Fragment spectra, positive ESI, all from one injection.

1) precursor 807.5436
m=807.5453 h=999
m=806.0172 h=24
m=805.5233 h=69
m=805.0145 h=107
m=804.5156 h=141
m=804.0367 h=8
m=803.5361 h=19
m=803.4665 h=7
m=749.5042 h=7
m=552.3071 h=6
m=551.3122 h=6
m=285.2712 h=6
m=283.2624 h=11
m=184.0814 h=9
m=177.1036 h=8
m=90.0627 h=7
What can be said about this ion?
Best ion formula, uncertain: C40H80NaO14+. Another ion of the same compound would help confirm this. RT = 438 s

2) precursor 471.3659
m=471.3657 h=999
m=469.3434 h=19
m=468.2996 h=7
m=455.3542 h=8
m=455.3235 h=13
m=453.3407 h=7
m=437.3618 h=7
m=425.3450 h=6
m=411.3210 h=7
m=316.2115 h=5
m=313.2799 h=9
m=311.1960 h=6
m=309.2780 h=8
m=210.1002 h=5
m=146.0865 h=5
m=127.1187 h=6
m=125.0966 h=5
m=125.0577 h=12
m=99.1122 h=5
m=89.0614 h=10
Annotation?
Best ion formula, uncertain: C27H51O6+. This scan alone may not settle the call. RT = 438 s

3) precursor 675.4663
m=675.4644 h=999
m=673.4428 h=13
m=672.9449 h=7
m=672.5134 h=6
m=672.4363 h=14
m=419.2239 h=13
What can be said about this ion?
Best ion formula, uncertain: C34H68NaO11+. This scan alone may not settle the call. RT = 439 s

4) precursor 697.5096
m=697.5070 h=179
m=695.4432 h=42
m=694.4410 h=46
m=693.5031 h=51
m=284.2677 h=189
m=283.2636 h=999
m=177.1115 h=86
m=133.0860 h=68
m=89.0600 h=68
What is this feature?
Best ion formula, uncertain: C36H73O12+. Another ion of the same compound would help confirm this. Estimated probability 0.80. RT = 439 s.
Fragment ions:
  m/z 697.5070 C36H73O12+ (precursor)
  m/z 283.2636 C18H35O2+
  m/z 177.1115 C8H17O4+
  m/z 133.0860 C6H13O3+
  m/z 89.0600 C4H9O2+

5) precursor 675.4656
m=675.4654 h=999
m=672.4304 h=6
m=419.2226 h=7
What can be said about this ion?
Best ion formula, uncertain: C34H68NaO11+. Another ion of the same compound would help confirm this. Estimated probability 0.51. RT = 440 s.
Fragment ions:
  m/z 675.4654 C34H68NaO11+ (precursor)
  m/z 419.2226 C18H36NaO9+

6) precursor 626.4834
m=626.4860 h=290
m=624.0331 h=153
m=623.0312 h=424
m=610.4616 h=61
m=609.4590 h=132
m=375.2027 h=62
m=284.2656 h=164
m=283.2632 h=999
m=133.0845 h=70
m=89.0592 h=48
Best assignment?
[M+NH4]+ of C32H64O10; a weak lead is CCCCCCCCCCCCCCCC(=O)OCCOCCOCCOCCOCCOCCOCCOCCO or something close to it. Class: Fatty Acyls. Estimated probability 0.69. RT = 442 s.
Chance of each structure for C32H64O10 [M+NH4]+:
  CCCCCCCCCCCCCCCC(=O)OCCOCCOCCOCCOCCOCCOCCOCCO 0.69
  something else 0.31
Fragment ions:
  m/z 626.4860 C32H68NO10+ (precursor)
  m/z 609.4590 C32H65O10+ (NH3 lost)
  m/z 283.2632 C18H35O2+
  m/z 89.0592 C4H9O2+

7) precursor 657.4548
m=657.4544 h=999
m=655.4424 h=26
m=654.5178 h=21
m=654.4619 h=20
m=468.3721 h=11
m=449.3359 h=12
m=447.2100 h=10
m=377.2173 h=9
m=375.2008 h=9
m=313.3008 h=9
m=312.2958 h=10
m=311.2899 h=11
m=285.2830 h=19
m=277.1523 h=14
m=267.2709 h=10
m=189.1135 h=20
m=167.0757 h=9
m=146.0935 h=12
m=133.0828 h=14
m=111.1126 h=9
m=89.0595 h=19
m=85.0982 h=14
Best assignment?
Ion formula C34H66NaO10+; adduct and structure open. This scan alone may not settle the call. RT = 448 s

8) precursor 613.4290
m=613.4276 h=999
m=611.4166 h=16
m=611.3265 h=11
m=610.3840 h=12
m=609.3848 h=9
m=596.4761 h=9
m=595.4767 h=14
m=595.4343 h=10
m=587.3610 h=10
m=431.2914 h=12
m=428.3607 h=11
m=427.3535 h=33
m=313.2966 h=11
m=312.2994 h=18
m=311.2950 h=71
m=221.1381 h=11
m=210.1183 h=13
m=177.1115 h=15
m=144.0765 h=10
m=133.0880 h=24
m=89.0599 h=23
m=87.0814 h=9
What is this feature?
Ion formula C32H62NaO9+; adduct and structure open. This scan alone may not settle the call. RT = 449 s

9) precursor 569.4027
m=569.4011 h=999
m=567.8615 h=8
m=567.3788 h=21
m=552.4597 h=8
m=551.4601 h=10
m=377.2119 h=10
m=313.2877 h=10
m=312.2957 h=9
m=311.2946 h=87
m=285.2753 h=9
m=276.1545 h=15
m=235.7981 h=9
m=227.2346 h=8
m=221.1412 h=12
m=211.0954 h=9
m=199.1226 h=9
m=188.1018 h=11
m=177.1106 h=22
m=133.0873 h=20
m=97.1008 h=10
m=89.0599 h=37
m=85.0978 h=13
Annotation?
Best ion formula, uncertain: C30H58NaO8+. This scan alone may not settle the call. RT = 451 s

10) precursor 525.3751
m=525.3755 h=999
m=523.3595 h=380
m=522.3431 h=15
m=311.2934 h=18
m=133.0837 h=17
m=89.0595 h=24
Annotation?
Ion C28H54NaO7+, likely [M+Na]+ of C28H54O7; structure open. RT = 452 s

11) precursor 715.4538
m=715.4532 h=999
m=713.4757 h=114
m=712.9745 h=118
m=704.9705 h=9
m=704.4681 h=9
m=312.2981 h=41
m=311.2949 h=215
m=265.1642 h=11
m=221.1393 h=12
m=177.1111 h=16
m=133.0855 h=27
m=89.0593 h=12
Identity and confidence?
By mass alone: 133.0855 C6H13O3+, 89.0593 C4H9O2+. No formula scored well. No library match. RT = 456 s

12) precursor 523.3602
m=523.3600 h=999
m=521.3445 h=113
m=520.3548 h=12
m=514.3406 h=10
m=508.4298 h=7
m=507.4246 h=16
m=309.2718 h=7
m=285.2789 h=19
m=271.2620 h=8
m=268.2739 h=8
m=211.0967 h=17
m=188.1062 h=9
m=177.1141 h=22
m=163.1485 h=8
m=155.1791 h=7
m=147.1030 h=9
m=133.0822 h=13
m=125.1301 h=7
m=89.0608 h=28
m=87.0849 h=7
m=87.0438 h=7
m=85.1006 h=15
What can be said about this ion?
Best ion formula, uncertain: C28H52NaO7+. This scan alone may not settle the call. RT = 456 s

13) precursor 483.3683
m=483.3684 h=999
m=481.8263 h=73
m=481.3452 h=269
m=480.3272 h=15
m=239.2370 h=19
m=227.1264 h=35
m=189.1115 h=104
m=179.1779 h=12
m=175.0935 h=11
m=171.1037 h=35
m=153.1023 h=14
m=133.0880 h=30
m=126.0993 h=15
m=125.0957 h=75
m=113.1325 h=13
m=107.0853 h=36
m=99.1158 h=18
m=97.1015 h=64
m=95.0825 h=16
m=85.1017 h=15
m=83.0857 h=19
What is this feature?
Best ion formula, uncertain: C28H51O6+. This scan alone may not settle the call. RT = 457 s

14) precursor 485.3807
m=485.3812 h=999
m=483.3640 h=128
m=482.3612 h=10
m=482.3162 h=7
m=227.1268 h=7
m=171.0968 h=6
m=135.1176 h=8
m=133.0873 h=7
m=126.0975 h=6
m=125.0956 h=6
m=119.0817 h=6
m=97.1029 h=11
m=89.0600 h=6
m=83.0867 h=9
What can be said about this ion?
Best ion formula, uncertain: C26H54NaO6+. This scan alone may not settle the call. RT = 459 s

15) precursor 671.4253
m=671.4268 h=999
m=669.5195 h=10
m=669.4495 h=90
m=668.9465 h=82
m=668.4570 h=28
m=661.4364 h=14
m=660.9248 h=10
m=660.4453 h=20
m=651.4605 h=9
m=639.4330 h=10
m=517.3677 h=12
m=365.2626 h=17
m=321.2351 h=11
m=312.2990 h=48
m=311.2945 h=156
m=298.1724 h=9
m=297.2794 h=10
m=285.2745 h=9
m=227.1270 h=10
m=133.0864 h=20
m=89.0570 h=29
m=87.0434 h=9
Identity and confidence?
By mass alone: 133.0864 C6H13O3+, 87.0434 C4H7O2+. No formula scored well. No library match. RT = 460 s

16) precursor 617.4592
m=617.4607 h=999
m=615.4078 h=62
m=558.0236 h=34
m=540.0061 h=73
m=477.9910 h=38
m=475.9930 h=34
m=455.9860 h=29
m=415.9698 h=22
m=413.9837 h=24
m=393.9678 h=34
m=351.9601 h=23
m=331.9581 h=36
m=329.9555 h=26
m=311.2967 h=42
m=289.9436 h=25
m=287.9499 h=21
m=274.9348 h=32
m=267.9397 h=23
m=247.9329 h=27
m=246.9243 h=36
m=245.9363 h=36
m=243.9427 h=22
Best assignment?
Best ion formula, uncertain: C32H66NaO9+. Another ion of the same compound would help confirm this. RT = 462 s

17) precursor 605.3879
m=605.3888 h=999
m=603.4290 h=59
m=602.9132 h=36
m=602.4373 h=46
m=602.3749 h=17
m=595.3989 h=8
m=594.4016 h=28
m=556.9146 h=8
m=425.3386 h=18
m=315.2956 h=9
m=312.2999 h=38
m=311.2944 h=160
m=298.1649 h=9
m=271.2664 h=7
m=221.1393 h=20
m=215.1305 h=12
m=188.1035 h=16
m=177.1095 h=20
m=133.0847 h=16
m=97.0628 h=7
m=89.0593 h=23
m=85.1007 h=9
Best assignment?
By mass alone: 89.0593 C4H9O2+, 85.1007 C6H13+. No formula scored well. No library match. RT = 462 s

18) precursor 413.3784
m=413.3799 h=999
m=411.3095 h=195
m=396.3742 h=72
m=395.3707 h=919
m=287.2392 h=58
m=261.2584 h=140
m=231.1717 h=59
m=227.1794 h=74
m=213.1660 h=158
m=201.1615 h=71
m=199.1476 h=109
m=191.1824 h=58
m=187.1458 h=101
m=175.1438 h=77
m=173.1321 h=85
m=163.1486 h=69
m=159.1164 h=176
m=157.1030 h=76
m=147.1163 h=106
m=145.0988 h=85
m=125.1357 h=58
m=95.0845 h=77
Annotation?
By mass alone: 173.1321 C13H17+, 163.1486 C12H19+, 159.1164 C12H15+, 147.1163 C11H15+. No formula scored well. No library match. RT = 463 s

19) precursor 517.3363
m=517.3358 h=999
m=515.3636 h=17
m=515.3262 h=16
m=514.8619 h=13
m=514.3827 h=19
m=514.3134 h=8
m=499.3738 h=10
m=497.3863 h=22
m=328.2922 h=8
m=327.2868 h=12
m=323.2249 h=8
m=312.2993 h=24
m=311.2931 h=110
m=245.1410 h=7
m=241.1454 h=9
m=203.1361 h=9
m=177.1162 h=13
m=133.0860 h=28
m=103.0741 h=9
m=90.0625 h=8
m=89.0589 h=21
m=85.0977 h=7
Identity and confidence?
Best ion formula, uncertain: C27H49O9+. This scan alone may not settle the call. Estimated probability 0.86. RT = 465 s.
Fragment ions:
  m/z 517.3358 C27H49O9+ (precursor)
  m/z 311.2931 C20H39O2+
  m/z 133.0860 C6H13O3+
  m/z 89.0589 C4H9O2+

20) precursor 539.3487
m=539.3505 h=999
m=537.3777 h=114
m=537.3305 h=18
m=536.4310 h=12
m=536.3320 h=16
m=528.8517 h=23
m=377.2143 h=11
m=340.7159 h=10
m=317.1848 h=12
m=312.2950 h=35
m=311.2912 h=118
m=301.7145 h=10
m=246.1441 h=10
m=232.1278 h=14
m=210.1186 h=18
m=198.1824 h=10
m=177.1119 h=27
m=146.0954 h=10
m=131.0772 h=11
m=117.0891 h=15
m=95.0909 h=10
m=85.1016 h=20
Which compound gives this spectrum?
By mass alone: 85.1016 C6H13+. No formula scored well. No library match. RT = 466 s

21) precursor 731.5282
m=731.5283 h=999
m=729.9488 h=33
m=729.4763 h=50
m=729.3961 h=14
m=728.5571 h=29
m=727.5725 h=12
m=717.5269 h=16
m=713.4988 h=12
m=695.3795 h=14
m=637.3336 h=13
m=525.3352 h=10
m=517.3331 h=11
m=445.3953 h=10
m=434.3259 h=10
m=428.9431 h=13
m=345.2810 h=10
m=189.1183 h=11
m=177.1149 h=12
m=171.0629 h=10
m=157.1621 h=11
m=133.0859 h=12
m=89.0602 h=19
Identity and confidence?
By mass alone: 133.0859 C6H13O3+, 89.0602 C4H9O2+. Possible markers: 133.0859 (polyethylene glycol unit), 89.0602 (polyethylene glycol unit). No formula scored well. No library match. RT = 466 s

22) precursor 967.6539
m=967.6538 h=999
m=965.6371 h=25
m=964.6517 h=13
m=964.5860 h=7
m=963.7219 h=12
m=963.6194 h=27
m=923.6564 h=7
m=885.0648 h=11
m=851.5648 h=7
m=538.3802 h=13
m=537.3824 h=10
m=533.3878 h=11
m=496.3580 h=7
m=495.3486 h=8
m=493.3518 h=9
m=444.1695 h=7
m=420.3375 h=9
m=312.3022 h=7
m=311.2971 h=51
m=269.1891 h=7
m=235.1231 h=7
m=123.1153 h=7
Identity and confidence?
Best ion formula, uncertain: C48H96NaO17+. Another ion of the same compound would help confirm this. RT = 468 s
